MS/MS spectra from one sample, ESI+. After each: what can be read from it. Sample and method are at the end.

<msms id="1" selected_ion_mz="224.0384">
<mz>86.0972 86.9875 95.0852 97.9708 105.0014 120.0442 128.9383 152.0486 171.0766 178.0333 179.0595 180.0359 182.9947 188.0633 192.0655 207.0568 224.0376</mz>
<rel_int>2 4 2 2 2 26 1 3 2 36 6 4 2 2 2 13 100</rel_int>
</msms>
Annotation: The ion is C10H10NO3S+. This scan alone may not settle the call. It comes off at 178 s.

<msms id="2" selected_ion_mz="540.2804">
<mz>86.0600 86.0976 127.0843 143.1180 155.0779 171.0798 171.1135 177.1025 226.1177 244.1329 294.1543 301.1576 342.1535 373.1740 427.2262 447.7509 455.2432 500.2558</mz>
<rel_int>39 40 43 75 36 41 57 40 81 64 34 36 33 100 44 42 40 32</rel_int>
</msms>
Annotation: Fragments with one fitting formula: 143.1180 C7H15N2O+, 86.0600 C4H8NO+. It comes off at 108 s.

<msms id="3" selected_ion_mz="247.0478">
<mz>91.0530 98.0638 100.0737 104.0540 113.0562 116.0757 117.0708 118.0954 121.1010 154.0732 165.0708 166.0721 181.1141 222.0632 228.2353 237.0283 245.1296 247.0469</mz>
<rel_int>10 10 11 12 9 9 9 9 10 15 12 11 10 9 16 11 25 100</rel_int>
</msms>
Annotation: The ion is C13H8N2NaO2+. This ion alone may not settle the call. It comes off at 189 s.

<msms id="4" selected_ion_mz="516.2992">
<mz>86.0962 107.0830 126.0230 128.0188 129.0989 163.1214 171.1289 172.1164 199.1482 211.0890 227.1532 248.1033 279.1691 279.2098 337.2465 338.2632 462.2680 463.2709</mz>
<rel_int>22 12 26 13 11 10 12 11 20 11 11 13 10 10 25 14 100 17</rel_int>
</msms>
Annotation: Tentatively Taurocholic acid, CC(CCC(=O)NCCS(=O)(=O)O)C1CCC2C3C(O)CC4CC(O)CCC4(C)C3CC(O)C12C or a related isomer (C26H45NO7S, [M+H]+). Estimated probability 0.58. It comes off at 182 s.
Chance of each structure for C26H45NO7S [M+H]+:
- CC(CCC(=O)NCCS(=O)(=O)O)C1CCC2C3CC(O)C4CC(O)CCC4(C)C3CC(O)C12C (10%)
- CC(CCC(=O)NCCS(=O)(=O)O)C1CCC2C3(O)CCC4CC(O)CCC4(C)C3CC(O)C12C (5%)
- taurohyocholic acid, CC(CCC(=O)NCCS(=O)(=O)O)C1CCC2C3C(O)C(O)C4CC(O)CCC4(C)C3CCC12C (4%)
- Taurocholic acid, CC(CCC(=O)NCCS(=O)(=O)O)C1CCC2C3C(O)CC4CC(O)CCC4(C)C3CC(O)C12C (4%)
- something else (77%)
Assigned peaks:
- m/z 462.2680 C26H40NO4S+ loss of 3 H2O
- m/z 279.2098 C21H27+
- m/z 248.1033 C14H16O4+•
- m/z 199.1482 C15H19+
- m/z 128.0188 CH6NO6+
- m/z 86.0962 C5H12N+

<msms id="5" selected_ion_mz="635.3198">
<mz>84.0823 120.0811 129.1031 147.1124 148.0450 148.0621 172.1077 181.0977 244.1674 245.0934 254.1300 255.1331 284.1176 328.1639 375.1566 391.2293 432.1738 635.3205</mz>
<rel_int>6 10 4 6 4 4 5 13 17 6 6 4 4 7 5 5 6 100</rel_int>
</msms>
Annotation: Fragments with one fitting formula: 172.1077 C7H14N3O2+, 148.0621 C6H6N5+, 147.1124 C6H15N2O2+. It comes off at 106 s.

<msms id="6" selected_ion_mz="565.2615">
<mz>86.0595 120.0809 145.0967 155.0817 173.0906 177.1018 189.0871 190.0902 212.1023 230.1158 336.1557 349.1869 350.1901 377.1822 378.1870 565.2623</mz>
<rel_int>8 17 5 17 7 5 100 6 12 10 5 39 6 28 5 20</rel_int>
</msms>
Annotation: Tentative composition C25H37N6O9+. This scan alone may not settle the call. Estimated probability 0.51. It comes off at 91 s.
Assigned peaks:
- m/z 565.2623 C25H37N6O9+ (precursor)
- m/z 377.1822 C18H25N4O5+
- m/z 349.1869 C17H25N4O4+
- m/z 336.1557 C16H22N3O5+
- m/z 230.1158 C12H14N4O+•
- m/z 212.1023 C9H14N3O3+
- m/z 189.0871 C7H13N2O4+
- m/z 177.1018 C10H13N2O+
- m/z 155.0817 C7H11N2O2+
- m/z 145.0967 C6H13N2O2+
- m/z 86.0595 C4H8NO+

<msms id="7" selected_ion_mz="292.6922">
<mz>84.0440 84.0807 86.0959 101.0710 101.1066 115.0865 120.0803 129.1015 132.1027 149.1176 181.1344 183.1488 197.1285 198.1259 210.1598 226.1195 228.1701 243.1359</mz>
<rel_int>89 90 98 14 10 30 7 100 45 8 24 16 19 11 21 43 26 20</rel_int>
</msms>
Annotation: Fragments with one fitting formula: 86.0959 C5H12N+, 84.0807 C5H10N+, 84.0440 C4H6NO+. Possible markers: 86.0959 (leucine or isoleucine immonium), 84.0807 (lysine or pipecolate immonium), 84.0440 (glutamate or glutamine fragment). It comes off at 140 s.

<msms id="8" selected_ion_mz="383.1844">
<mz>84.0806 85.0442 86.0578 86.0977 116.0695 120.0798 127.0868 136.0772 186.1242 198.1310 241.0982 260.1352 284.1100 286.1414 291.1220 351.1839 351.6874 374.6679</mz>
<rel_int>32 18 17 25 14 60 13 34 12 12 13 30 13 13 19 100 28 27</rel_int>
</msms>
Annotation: Fragments with one fitting formula: 127.0868 C6H11N2O+, 84.0806 C5H10N+. Possible markers: 84.0806 (lysine or pipecolate immonium). It comes off at 114 s.

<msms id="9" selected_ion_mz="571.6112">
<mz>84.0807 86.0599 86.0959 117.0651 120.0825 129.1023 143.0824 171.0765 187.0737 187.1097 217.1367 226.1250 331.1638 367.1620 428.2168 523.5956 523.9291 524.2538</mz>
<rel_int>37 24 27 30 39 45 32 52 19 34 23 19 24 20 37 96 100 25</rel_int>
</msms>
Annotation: Fragments with one fitting formula: 171.0765 C7H11N2O3+, 129.1023 C6H13N2O+, 86.0959 C5H12N+, 86.0599 C4H8NO+, 84.0807 C5H10N+. Possible markers: 86.0959 (leucine or isoleucine immonium), 84.0807 (lysine or pipecolate immonium). It comes off at 108 s.

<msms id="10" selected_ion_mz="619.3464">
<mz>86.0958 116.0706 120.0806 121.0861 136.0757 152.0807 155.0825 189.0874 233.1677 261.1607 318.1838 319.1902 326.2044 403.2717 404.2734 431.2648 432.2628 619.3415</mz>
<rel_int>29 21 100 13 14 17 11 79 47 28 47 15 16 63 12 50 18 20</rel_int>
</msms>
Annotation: Fragments with one fitting formula: 136.0757 C8H10NO+, 116.0706 C5H10NO2+. It comes off at 162 s.

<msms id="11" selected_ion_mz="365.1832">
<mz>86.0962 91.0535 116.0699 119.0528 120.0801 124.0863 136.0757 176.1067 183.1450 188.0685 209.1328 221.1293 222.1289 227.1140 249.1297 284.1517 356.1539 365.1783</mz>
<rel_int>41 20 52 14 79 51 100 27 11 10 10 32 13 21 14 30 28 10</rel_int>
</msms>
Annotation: Fragments with one fitting formula: 136.0757 C8H10NO+, 124.0863 C6H10N3+, 86.0962 C5H12N+. Possible markers: 136.0757 (tyrosine immonium), 86.0962 (leucine or isoleucine immonium). It comes off at 117 s.

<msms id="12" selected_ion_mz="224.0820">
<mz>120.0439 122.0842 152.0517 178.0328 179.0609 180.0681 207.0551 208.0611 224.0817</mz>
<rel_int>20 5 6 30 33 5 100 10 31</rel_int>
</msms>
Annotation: [M+H]+ of C13H9N3O, probably phenazine-1-carboxamide, NC(=O)c1cccc2nc3ccccc3nc12. Class: Diazanaphthalenes. This scan alone may not settle the call. Estimated probability 0.88. It comes off at 177 s.
Chance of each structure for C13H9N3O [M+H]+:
- phenazine-1-carboxamide, NC(=O)c1cccc2nc3ccccc3nc12 (88%)
- something else (12%)
Assigned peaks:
- m/z 224.0817 C13H10N3O+ (precursor)
- m/z 207.0551 C13H7N2O+ loss of NH3
- m/z 179.0609 C12H7N2+ loss of CH3NO
- m/z 120.0439 C7H6NO+

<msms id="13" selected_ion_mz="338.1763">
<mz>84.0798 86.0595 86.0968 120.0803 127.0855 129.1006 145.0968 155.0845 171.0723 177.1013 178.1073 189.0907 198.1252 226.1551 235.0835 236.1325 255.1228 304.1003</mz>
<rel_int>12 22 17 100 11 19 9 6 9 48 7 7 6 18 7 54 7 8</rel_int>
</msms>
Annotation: Fragments with one fitting formula: 86.0968 C5H12N+, 86.0595 C4H8NO+. Possible markers: 86.0968 (leucine or isoleucine immonium). It comes off at 79 s.

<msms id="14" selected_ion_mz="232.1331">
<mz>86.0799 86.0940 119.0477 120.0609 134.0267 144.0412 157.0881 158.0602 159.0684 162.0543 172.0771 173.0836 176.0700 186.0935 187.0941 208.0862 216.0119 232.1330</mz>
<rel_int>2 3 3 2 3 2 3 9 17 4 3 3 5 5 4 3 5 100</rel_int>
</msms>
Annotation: Ion C14H18NO2+, likely [M+H]+ of C14H17NO2; structure open. It comes off at 183 s.

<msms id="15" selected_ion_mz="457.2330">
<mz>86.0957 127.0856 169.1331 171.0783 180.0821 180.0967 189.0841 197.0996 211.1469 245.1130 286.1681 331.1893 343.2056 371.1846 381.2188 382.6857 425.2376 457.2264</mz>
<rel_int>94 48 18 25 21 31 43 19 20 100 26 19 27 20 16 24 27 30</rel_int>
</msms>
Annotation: Fragments with one fitting formula: 169.1331 C9H17N2O+. It comes off at 102 s.

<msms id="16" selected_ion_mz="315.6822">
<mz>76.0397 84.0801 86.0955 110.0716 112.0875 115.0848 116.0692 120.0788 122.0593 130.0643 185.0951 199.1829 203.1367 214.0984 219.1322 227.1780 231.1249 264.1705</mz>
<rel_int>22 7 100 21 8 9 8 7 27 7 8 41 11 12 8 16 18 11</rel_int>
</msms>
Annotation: Fragments with one fitting formula: 110.0716 C5H8N3+, 76.0397 C2H6NO2+. Possible markers: 110.0716 (histidine immonium). It comes off at 76 s.

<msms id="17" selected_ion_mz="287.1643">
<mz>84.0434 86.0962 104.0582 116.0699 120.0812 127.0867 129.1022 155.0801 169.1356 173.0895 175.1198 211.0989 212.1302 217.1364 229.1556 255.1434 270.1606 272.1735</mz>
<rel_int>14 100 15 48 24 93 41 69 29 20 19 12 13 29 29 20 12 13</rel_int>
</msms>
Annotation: Fragments with one fitting formula: 129.1022 C6H13N2O+, 127.0867 C6H11N2O+, 86.0962 C5H12N+. Possible markers: 86.0962 (leucine or isoleucine immonium). It comes off at 67 s.

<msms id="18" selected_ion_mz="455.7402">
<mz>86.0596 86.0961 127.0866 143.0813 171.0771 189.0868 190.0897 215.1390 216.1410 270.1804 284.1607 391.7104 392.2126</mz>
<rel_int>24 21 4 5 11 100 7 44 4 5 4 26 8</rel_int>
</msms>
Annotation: Fragments with one fitting formula: 86.0961 C5H12N+, 86.0596 C4H8NO+. Possible markers: 86.0961 (leucine or isoleucine immonium). It comes off at 127 s.

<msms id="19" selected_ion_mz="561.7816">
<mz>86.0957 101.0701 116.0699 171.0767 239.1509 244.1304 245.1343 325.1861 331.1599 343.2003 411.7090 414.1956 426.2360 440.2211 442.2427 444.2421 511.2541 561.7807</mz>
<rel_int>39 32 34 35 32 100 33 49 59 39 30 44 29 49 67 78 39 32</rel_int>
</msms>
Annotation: Fragments with one fitting formula: 171.0767 C7H11N2O3+. It comes off at 59 s.

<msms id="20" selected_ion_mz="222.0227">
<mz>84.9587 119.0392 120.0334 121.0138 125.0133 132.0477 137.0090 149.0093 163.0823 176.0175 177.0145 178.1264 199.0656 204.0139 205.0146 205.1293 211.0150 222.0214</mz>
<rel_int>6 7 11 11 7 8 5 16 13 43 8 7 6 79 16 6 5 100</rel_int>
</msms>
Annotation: Tentative composition C10H8NO3S+. This spectrum alone may not be enough to confirm it. It comes off at 180 s.

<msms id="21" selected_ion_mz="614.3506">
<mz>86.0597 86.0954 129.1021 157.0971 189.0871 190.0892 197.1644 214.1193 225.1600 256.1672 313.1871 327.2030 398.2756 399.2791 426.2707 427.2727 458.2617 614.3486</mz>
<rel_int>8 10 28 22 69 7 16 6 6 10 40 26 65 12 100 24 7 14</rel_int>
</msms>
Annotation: Ion C27H48N7O9+, likely [M+H]+ of C27H47N7O9; structure open. Estimated probability 0.87. It comes off at 146 s.
Assigned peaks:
- m/z 614.3486 C27H48N7O9+ (precursor)
- m/z 327.2030 C15H27N4O4+
- m/z 313.1871 C14H25N4O4+
- m/z 225.1600 C12H21N2O2+
- m/z 214.1193 C9H16N3O3+
- m/z 197.1644 C11H21N2O+
- m/z 189.0871 C7H13N2O4+
- m/z 157.0971 C7H13N2O2+
- m/z 129.1021 C6H13N2O+
- m/z 86.0954 C5H12N+
- m/z 86.0597 C4H8NO+

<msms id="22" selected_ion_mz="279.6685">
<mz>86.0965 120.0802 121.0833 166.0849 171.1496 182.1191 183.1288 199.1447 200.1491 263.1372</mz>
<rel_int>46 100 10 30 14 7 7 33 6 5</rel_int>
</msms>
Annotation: Unknown. It comes off at 158 s.

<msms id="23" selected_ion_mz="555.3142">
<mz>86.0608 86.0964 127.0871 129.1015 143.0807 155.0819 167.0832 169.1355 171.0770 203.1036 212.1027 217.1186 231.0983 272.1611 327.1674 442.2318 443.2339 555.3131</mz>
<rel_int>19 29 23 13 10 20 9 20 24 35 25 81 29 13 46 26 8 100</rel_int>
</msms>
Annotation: Fragments with one fitting formula: 155.0819 C7H11N2O2+, 127.0871 C6H11N2O+, 86.0964 C5H12N+. Possible markers: 86.0964 (leucine or isoleucine immonium). It comes off at 137 s.

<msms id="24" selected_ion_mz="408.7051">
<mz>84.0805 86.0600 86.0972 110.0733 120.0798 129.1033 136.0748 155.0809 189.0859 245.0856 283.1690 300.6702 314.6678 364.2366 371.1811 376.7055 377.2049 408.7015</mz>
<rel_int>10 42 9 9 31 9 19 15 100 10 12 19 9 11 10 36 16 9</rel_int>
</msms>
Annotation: Fragments with one fitting formula: 86.0600 C4H8NO+, 84.0805 C5H10N+. It comes off at 79 s.

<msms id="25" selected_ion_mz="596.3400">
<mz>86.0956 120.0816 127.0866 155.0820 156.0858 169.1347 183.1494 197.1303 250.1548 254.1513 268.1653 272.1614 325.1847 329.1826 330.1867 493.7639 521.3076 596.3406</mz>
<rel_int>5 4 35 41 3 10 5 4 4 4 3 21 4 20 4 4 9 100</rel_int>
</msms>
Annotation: Ion C27H46N7O8+, likely [M+H]+ of C27H45N7O8; structure open. Estimated probability 0.75. It comes off at 144 s.
Assigned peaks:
- m/z 596.3406 C27H46N7O8+ (precursor)
- m/z 521.3076 C25H41N6O6+ loss of C2H5NO2
- m/z 329.1826 C14H25N4O5+
- m/z 325.1847 C14H29O8+
- m/z 272.1614 C13H18N7+
- m/z 268.1653 C13H22N3O3+
- m/z 254.1513 C14H22O4+•
- m/z 250.1548 C13H20N3O2+
- m/z 183.1494 C10H19N2O+
- m/z 155.0820 C7H11N2O2+
- m/z 127.0866 C6H11N2O+
- m/z 86.0956 C5H12N+

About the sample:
Study organism: Homo sapiens
Instrument: maXis
This injection: setting: aerobic; extract: SPE, 100% methanol elution; strain: Pseudomonas sp. 2 1 26; material: culture supernatant; medium: reinforced clostridial medium; method: C18 reverse phase, positive ESI, maXis Impact HD
Title: HMP cultures full set
